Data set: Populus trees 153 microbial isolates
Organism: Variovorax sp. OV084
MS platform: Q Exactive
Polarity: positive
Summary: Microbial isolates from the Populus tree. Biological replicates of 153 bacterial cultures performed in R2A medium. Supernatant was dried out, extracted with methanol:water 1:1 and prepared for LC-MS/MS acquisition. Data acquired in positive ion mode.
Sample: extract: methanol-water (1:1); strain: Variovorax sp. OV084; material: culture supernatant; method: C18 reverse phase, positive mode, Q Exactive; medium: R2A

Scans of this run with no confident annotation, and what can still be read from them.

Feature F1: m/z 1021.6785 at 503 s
- very strong (> 60 %): 693.5417 [C40H73N2O7+] 240.1596 [C13H22NO3+]
- strong (25–60 %): 254.1752 [C14H24NO3+] 212.1646 [C12H22NO2+] 118.1227 [C6H16NO+]
- medium (5–25 %): 729.5633 [C40H77N2O9+] 694.5454 612.4473 [C34H62NO8+] 523.4105 505.4001 [C30H53N2O4+] 339.2643 [C19H35N2O3+] 335.2698 [C20H35N2O2+] 321.2539 [C19H33N2O2+] 258.1703 [C13H24NO4+] 241.1632 226.1803 [C13H24NO2+] 171.1380 [C10H19O2+] 169.1336 [C9H17N2O+] 167.1431 [C11H19O+] 153.1275 [C10H17O+]
- weak (≤ 5 %): 613.4513 566.4414 [C33H60NO6+] 509.3952 491.3846 [C29H51N2O4+] 222.1491 185.1537 [C11H21O2+] 149.1326 135.1169
-> Best ion formula, uncertain: C52H97N2O17+.

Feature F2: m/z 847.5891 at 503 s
- very strong (> 60 %): 240.1596 [C13H22NO3+]
- strong (25–60 %): 665.5104 [C38H69N2O7+] 212.1647 [C12H22NO2+] 153.1275 [C10H17O+] 118.1227 [C6H16NO+]
- medium (5–25 %): 701.5333 [C38H73N2O9+] 666.5137 584.4159 [C32H58NO8+] 491.3844 [C29H51N2O4+] 477.3678 [C28H49N2O4+] 414.2860 [C22H40NO6+] 339.2649 [C19H35N2O3+] 321.2539 [C19H33N2O2+] 307.2381 [C18H31N2O2+] 258.1699 [C13H24NO4+] 241.1629 226.1439 [C12H20NO3+] 198.1490 [C11H20NO2+] 171.1381 [C10H19O2+] 169.1336 [C9H17N2O+] 157.1223 [C9H17O2+] 139.1119 [C9H15O+]
- weak (≤ 5 %): 538.4105 509.3949 [C29H53N2O5+] 495.3790 [C28H51N2O5+] 222.1492 [C13H20NO2+] 154.1309 135.1167
-> Likely formula C44H82N2O13 ([M+H]+, ion C44H83N2O13+).

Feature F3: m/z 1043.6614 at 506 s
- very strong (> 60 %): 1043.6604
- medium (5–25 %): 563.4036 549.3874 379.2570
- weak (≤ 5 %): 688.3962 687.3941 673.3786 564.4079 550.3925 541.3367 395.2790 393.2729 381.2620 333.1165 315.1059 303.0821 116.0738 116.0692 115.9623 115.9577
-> Best ion formula, uncertain: C52H96N2NaO17+. Another ion of the same compound would help confirm this.

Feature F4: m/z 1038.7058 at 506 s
- very strong (> 60 %): 693.5419 [C40H73N2O7+] 240.1596 [C13H22NO3+]
- strong (25–60 %): 612.4474 [C34H62NO8+] 254.1753 [C14H24NO3+] 118.1227 [C6H16NO+]
- medium (5–25 %): 730.5669 729.5631 [C40H77N2O9+] 694.5452 613.4494 566.4417 523.4109 505.4012 [C30H53N2O4+] 442.3163 [C24H44NO6+] 335.2691 [C20H35N2O2+] 321.2539 [C19H33N2O2+] 241.1630 226.1803 [C13H24NO2+] 212.1646 [C12H22NO2+] 185.1537 [C11H21O2+] 171.1382 [C10H19O2+] 169.1337 [C9H17N2O+] 167.1432 [C11H19O+] 153.1275 [C10H17O+]
- weak (≤ 5 %): 491.3855 [C29H51N2O4+] 353.2806 339.2643 [C19H35N2O3+] 258.1701 [C13H24NO4+] 255.1789
-> Best ion formula, uncertain: C52H100N3O17+. Another ion of the same compound would help confirm this.

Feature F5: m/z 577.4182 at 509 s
- very strong (> 60 %): 577.4183 [C31H58N2NaO6+ (precursor)]
- medium (5–25 %): 407.2879 [C21H40N2NaO4+] 379.2567 [C19H36N2NaO4+] 169.0860 [C9H13O3+] 123.0805 [C8H11O+] 115.0753 [C6H11O2+] 113.0597 [C6H9O2+] 111.0806 [C7H11O+]
- weak (≤ 5 %): 565.8157 517.4221 477.3916 403.3192 [C24H44NaO3+] 223.0940 [C10H16NaO4+] 205.1209 [C11H18NaO2+] 197.0785 [C8H14NaO4+] 195.0993 [C9H16NaO3+] 155.1066 [C9H15O2+] 139.0754 [C8H11O2+] 137.0961 [C9H13O+] 137.0568 125.0598 [C7H9O2+] 123.1168 [C9H15+] 123.0416 [C5H8NaO2+] 121.1014 [C9H13+] 109.1013 [C8H13+] 109.0649 [C7H9O+] 107.0855 [C8H11+] 101.0597 [C5H9O2+]
-> Likely formula C31H58N2O6 ([M+Na]+, ion C31H58N2NaO6+). Another ion of the same compound would help confirm this.

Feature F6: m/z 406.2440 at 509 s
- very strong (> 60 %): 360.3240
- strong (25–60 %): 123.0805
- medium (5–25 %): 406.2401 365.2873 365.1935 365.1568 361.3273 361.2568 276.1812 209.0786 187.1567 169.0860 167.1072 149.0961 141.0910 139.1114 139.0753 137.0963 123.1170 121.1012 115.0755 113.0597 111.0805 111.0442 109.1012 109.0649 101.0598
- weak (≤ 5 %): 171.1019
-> Best ion formula, uncertain: C19H36NO8+. This spectrum alone may not be enough to confirm it.

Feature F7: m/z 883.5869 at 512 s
- very strong (> 60 %): 883.5869 [C45H84N2NaO13+ (precursor)]
- strong (25–60 %): 549.3877 [C29H54N2NaO6+]
- medium (5–25 %): 550.3911 527.3193 379.2570 [C19H36N2NaO4+]
- weak (≤ 5 %): 528.3234 381.2614 380.2603 357.1889
-> [M+Na]+ of C45H84N2O13; a weak lead is CCCCCCCC(CC(=O)NC(CO)C(=O)NC(CO)CC(C)C)OC(=O)CC(CCCCCCC)OC(=O)CC(CCCCCCC)OC1OC(C)C(O)C(O)C1O or something close to it.
Ranked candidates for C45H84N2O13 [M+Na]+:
- 0.26 CCCCCCCC(CC(=O)NC(CO)C(=O)NC(CO)CC(C)C)OC(=O)CC(CCCCCCC)OC(=O)CC(CCCCCCC)OC1OC(C)C(O)C(O)C1O
- 0.74 not listed

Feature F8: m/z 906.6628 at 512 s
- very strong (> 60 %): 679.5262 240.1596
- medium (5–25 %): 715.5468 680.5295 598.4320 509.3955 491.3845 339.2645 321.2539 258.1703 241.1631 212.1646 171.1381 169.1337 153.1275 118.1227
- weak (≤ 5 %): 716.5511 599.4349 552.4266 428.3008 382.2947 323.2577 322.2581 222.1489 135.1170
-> By mass alone: 171.1381 C10H19O2+, 169.1337 C9H17N2O+, 153.1275 C10H17O+, 118.1227 C6H16NO+.

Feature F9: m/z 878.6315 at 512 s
- very strong (> 60 %): 240.1596 [C13H22NO3+]
- strong (25–60 %): 679.5262 118.1227 [C6H16NO+]
- medium (5–25 %): 715.5471 [C39H75N2O9+] 680.5295 598.4318 [C33H60NO8+] 509.3954 [C29H53N2O5+] 491.3849 428.3010 [C23H42NO6+] 339.2646 [C19H35N2O3+] 321.2539 [C19H33N2O2+] 258.1702 [C13H24NO4+] 241.1631 212.1647 [C12H22NO2+] 171.1381 [C10H19O2+] 169.1337 [C9H17N2O+] 153.1275 [C10H17O+]
- weak (≤ 5 %): 716.5509 599.4348 580.4219 552.4264 410.2904 323.2581 288.2534 222.1490 135.1169
-> [M+NH4]+ of C45H84N2O13; a weak lead is CCCCCCCC(CC(=O)NC(CO)C(=O)NC(CO)CC(C)C)OC(=O)CC(CCCCCCC)OC(=O)CC(CCCCCCC)OC1OC(C)C(O)C(O)C1O or something close to it.
Ranked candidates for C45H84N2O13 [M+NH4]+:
- 0.14 CCCCCCCC(CC(=O)NC(CO)C(=O)NC(CO)CC(C)C)OC(=O)CC(CCCCCCC)OC(=O)CC(CCCCCCC)OC1OC(C)C(O)C(O)C1O
- 0.86 not listed

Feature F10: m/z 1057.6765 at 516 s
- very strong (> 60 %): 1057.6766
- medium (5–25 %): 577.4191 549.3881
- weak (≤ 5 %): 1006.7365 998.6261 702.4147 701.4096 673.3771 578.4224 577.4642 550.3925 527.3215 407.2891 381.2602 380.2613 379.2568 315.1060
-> Best ion formula, uncertain: C53H98N2NaO17+. Another ion of the same compound would help confirm this.

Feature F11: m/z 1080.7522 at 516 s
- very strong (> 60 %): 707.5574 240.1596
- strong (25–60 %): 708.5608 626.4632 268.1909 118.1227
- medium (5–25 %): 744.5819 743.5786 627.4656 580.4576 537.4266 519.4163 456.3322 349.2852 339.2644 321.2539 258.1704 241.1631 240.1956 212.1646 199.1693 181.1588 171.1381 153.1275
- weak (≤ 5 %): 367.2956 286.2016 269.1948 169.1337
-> By mass alone: 171.1381 C10H19O2+, 153.1275 C10H17O+, 118.1227 C6H16NO+.

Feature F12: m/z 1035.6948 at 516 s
- very strong (> 60 %): 707.5574 [C41H75N2O7+] 268.1909 [C15H26NO3+] 240.1596 [C13H22NO3+]
- strong (25–60 %): 708.5606 212.1646 [C12H22NO2+] 153.1275 [C10H17O+] 118.1227 [C6H16NO+]
- medium (5–25 %): 743.5790 [C41H79N2O9+] 627.4662 626.4630 [C35H64NO8+] 580.4576 [C34H62NO6+] 537.4262 519.4159 [C31H55N2O4+] 456.3325 [C25H46NO6+] 367.2959 [C21H39N2O3+] 349.2853 [C21H37N2O2+] 339.2646 [C19H35N2O3+] 321.2539 [C19H33N2O2+] 269.1943 258.1703 [C13H24NO4+] 241.1631 240.1958 [C14H26NO2+] 199.1692 [C12H23O2+] 181.1588 [C12H21O+] 171.1380 [C10H19O2+] 169.1336 [C9H17N2O+]
- weak (≤ 5 %): 744.5810 491.3852 [C29H51N2O4+]
-> Likely formula C53H98N2O17 ([M+H]+, ion C53H99N2O17+).

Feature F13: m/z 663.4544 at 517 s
- very strong (> 60 %): 495.2663 [C30H40O4P+]
- strong (25–60 %): 551.3290 [C34H48O4P+]
- medium (5–25 %): 607.3923 [C38H56O4P+ (loss of C4H8)] 552.3329 496.2694 439.2034 [C26H32O4P+]
- weak (≤ 5 %): 608.3947 123.0805
-> [M+H]+ of C42H63O4P, probably Tris(2,4-di-tert-butylphenyl)phosphate, CC(C)(C)c1ccc(OP(=O)(Oc2ccc(C(C)(C)C)cc2C(C)(C)C)Oc2ccc(C(C)(C)C)cc2C(C)(C)C)c(C(C)(C)C)c1. Class: Organic phosphoric acids and derivatives.
Ranked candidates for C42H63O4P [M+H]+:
- 0.83 Tris(2,4-di-tert-butylphenyl)phosphate, CC(C)(C)c1ccc(OP(=O)(Oc2ccc(C(C)(C)C)cc2C(C)(C)C)Oc2ccc(C(C)(C)C)cc2C(C)(C)C)c(C(C)(C)C)c1
- 0.17 not listed

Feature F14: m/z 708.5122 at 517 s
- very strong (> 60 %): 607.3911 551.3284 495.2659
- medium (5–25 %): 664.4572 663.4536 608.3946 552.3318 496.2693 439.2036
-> Neutral losses: C2H7N to 663.4536. Tentative formulas, best first: C44H71NO4P+ (score 0.16, explains 70%).

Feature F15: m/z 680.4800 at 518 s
- very strong (> 60 %): 551.3287 [C34H48O4P+] 495.2661 [C30H40O4P+]
- strong (25–60 %): 607.3915 [C38H56O4P+ (loss of C4H11N)] 552.3323
- medium (5–25 %): 663.4536 [C42H64O4P+ (loss of NH3)] 608.3947 496.2696 439.2046 [C26H32O4P+]
- weak (≤ 5 %): 664.4585
-> [M+NH4]+ of C42H63O4P, probably Tris(2,4-di-tert-butylphenyl)phosphate, CC(C)(C)c1ccc(OP(=O)(Oc2ccc(C(C)(C)C)cc2C(C)(C)C)Oc2ccc(C(C)(C)C)cc2C(C)(C)C)c(C(C)(C)C)c1. Class: Organic phosphoric acids and derivatives.
Ranked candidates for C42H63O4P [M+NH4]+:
- 0.80 Tris(2,4-di-tert-butylphenyl)phosphate, CC(C)(C)c1ccc(OP(=O)(Oc2ccc(C(C)(C)C)cc2C(C)(C)C)Oc2ccc(C(C)(C)C)cc2C(C)(C)C)c(C(C)(C)C)c1
- 0.20 not listed
